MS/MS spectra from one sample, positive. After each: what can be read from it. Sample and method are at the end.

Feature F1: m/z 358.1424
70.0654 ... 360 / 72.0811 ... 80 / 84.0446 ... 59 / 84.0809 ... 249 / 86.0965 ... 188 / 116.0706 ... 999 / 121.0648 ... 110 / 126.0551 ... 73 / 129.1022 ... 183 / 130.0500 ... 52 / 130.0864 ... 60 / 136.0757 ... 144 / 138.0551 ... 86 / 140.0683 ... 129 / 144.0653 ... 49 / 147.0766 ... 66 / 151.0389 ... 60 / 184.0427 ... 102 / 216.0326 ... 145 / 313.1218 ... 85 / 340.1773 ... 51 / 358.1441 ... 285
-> Formula candidates: C15H24N3O5S+ (score 0.76, explains 92%). The first would be C15H23N3O5S as [M+H]+. Under C15H24N3O5S+: assigned ions: 116.0706 C5H10NO2+, 70.0654 C4H8N+. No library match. RT = 0.5 min

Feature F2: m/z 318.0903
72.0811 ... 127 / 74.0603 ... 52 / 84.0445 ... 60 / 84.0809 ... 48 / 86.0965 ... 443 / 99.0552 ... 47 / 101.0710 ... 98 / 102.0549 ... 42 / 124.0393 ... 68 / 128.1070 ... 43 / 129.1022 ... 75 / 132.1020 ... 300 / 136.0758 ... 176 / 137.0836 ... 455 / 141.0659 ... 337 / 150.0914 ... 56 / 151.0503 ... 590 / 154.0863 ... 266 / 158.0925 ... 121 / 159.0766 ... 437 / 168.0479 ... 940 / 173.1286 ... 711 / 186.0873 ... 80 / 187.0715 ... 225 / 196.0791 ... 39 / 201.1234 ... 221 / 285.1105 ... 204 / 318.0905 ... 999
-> Fragments with one fitting formula: 159.0766 C6H11N2O3+, 158.0925 C6H12N3O2+, 154.0863 C8H12NO2+, 141.0659 C6H9N2O2+, 136.0758 C8H10NO+, 101.0710 C4H9N2O+, 86.0965 C5H12N+, 72.0811 C4H10N+. No confident formula. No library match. RT = 0.7 min

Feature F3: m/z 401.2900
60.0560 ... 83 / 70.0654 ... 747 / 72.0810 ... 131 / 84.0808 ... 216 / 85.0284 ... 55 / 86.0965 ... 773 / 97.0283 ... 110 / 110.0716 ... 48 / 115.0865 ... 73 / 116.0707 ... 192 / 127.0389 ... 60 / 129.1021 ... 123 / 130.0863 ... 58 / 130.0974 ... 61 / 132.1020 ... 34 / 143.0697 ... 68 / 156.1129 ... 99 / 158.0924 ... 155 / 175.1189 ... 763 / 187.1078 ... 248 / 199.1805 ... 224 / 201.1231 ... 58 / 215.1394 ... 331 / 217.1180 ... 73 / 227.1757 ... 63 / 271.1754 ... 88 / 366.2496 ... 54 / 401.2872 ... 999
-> Fragments with one fitting formula: 158.0924 C6H12N3O2+, 129.1021 C6H13N2O+, 116.0707 C5H10NO2+, 97.0283 C5H5O2+, 86.0965 C5H12N+, 84.0808 C5H10N+, 72.0810 C4H10N+, 70.0654 C4H8N+. No confident formula. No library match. RT = 0.6 min

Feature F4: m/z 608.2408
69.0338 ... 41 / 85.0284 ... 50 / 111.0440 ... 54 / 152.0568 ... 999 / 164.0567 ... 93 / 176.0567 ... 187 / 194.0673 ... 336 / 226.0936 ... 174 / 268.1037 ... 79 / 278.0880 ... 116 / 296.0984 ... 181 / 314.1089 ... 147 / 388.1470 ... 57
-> Fragments with one fitting formula: 164.0567 C6H6N5O+, 111.0440 C6H7O2+. Formula candidates: C23H38N5O14+ (score 0.30, explains 100%). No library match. RT = 0.6 min

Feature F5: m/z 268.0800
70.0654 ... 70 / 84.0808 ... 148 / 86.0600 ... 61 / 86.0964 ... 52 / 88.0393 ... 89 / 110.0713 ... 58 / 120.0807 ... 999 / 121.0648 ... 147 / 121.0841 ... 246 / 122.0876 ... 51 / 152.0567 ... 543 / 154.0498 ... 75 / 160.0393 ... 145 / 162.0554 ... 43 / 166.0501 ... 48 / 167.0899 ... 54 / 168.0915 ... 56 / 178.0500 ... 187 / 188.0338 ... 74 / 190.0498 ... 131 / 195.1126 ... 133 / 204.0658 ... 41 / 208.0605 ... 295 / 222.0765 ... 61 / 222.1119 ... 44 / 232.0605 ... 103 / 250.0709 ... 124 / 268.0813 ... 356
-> Fragments with one fitting formula: 154.0498 C7H8NO3+, 121.0648 C8H9O+, 120.0807 C8H10N+, 110.0713 C5H8N3+, 88.0393 C3H6NO2+, 86.0600 C4H8NO+, 84.0808 C5H10N+, 70.0654 C4H8N+. No confident formula. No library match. RT = 0.5 min

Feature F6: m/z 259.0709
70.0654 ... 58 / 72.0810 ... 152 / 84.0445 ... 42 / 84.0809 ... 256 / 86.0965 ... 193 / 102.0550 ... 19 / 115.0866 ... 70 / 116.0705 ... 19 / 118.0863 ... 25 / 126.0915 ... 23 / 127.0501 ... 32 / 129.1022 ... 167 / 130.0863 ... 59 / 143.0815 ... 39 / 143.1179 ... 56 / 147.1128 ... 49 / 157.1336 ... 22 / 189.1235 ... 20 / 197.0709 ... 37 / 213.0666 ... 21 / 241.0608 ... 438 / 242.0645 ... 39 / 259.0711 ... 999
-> Mass differences fit H2O to 241.0608. Ion C13H11N2O4+, likely [M+H]+ of C13H10N2O4; structure open. RT = 0.4 min

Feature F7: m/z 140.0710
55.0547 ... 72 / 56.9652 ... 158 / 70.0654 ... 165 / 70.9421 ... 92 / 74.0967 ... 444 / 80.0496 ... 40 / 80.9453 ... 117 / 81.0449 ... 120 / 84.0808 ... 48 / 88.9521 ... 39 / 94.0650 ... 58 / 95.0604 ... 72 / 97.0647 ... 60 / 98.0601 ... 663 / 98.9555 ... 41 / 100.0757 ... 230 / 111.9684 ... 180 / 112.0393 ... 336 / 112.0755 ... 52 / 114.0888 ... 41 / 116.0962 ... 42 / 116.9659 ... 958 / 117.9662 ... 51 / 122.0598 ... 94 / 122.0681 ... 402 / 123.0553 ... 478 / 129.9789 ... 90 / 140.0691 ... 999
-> Mass differences fit C2H4 to 112.0393, C2H2O to 98.0601. Fragments with one fitting formula: 122.0598 C7H8NO+, 112.0393 C5H6NO2+, 100.0757 C5H10NO+, 98.0601 C5H8NO+, 81.0449 C4H5N2+, 74.0967 C4H12N+, 70.0654 C4H8N+, 55.0547 C4H7+. No confident formula. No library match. RT = 0.6 min

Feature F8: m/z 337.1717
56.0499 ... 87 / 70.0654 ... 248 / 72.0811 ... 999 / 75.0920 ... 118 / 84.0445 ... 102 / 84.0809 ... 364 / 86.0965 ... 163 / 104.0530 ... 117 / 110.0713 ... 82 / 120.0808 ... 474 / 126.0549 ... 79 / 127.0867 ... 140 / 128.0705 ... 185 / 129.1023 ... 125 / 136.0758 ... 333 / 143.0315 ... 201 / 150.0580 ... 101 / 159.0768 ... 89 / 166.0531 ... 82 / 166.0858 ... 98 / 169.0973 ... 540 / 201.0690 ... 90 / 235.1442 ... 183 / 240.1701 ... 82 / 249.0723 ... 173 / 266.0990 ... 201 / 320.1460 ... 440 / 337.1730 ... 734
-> Mass differences fit NH3 to 320.1460. Assigned ions: 169.0973 C8H13N2O2+, 72.0811 C4H10N+. Best ion formula, uncertain: C13H29N4O2S2+. RT = 0.5 min.
Structure candidates for C13H28N4O2S2 [M+H]+, most likely first: CSSCC(NC(C)=O)C(=O)NCCCNCCCCN (in silico) (0.17); something else (0.83)

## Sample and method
Species: Homo sapiens
Acquired on: Q Exactive
Preparation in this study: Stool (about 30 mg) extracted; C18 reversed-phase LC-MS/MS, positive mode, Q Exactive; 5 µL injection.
Material: feces
Method: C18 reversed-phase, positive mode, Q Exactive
Clinical group: inflammatory bowel disease
Study: SEED - Hyperbaric
Tags: stool
